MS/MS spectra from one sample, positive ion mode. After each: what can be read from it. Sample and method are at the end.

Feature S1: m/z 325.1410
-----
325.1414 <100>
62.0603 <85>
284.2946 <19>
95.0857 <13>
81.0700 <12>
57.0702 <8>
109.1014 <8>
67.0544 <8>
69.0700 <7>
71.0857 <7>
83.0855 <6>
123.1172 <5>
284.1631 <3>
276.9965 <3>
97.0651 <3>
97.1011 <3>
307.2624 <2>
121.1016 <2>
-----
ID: Ion formula C18H22NaO4+; adduct and structure open. Another ion of the same compound would help confirm this. Retention time: 349 s.

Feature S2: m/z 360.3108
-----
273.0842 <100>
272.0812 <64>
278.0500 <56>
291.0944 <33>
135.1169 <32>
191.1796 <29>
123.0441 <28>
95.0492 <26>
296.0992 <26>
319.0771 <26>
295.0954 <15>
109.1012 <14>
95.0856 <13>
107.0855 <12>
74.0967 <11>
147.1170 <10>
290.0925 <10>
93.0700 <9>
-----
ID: Ion formula probably C20H42NO4+. Another ion of the same compound would help confirm this. Much of the strong signal is not assigned to this ion. Retention time: 345 s.

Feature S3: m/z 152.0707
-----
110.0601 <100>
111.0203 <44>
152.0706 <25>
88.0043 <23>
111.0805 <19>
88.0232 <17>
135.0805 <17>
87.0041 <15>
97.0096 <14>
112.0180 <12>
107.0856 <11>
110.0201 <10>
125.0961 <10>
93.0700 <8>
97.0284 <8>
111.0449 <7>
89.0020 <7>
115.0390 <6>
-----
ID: C8H10NO2+; most likely C8H9NO2 as [M+H]+. No structure assigned. Much of the strong signal is not assigned to this ion. Retention time: 345 s.

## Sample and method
Organism or sample type: Alternaria
MS platform: Q Exactive
Method: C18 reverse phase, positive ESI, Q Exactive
Extract: ethyl acetate
Material: fungal culture extract
Time: 3 weeks
Project: Chemical and Genetic Fungal Diversity
Repository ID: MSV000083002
